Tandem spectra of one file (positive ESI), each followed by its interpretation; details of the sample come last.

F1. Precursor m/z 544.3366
146.9812 100
485.2624 61 C25H42O7P+ (C3H9N lost)
339.2881 31 C21H39O3+
486.2722 23 C25H43O7P+•
544.3346 21 precursor
184.0721 15 C5H15NO4P+
104.1083 14
269.2150 11
362.2676 11 C22H36NO3+
120.0828 10
Tentative composition C28H51NO7P+. Class: Glycerophospholipids. (p = 0.86). Eluted at 6.9 min.

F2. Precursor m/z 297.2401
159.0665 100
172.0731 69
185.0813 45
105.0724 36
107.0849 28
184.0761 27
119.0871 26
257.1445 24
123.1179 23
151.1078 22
Tentative composition C18H33O3+. Some main peaks are unassigned, so the spectrum may be mixed. Eluted at 7.1 min.

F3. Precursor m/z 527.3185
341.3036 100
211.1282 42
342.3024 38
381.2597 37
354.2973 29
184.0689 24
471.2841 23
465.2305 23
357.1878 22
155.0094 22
Ion formula C26H48NaO9+; adduct and structure open. This scan alone may not settle the call. Eluted at 7.2 min.

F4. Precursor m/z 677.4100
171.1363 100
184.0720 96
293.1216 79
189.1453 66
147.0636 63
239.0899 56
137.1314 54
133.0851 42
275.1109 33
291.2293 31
Small ions: 137.1314 C10H17+. Formula: undetermined. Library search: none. Eluted at 7.2 min.

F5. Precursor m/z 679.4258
199.1667 100
171.1372 81 C10H19O2+
239.0893 59 C12H15O5+
293.1200 51 C12H21O8+
181.1573 44 C12H21O+
129.0545 43 C6H9O3+
147.0648 36 C6H11O4+
153.1259 33 C10H17O+
163.1489 32
275.1140 27
Ion formula C34H63O13+; adduct and structure open. Class: Fatty Acyls. (p = 0.99). Eluted at 7.4 min.

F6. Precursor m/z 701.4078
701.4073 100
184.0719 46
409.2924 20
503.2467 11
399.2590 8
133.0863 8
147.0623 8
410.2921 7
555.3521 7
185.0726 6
Mass differences fit C6H10O4 to 555.3521. Small ions: 133.0863 C6H13O3+. Commonly read as 133.0863 (polyethylene glycol unit), though other structures fit. Formula: undetermined. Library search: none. Eluted at 7.5 min.

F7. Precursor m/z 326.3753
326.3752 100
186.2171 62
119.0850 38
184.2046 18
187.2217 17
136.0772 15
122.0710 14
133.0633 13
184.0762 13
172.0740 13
Tentative composition C22H48N+. Some main peaks are unassigned, so the spectrum may be mixed. Eluted at 7.7 min.

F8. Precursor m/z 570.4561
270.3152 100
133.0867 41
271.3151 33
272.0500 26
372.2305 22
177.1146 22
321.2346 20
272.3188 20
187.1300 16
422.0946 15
Formula: undetermined. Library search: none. Eluted at 7.7 min.

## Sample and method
Organism or sample type: Homo sapiens
Acquired on: maXis
Dose: pH 5.5
Material: cystic fibrosis sputum
Clinical group: cystic fibrosis
Treatment: culture in medium at set pH
Data set: WinCF pH Experiment Dec 2015
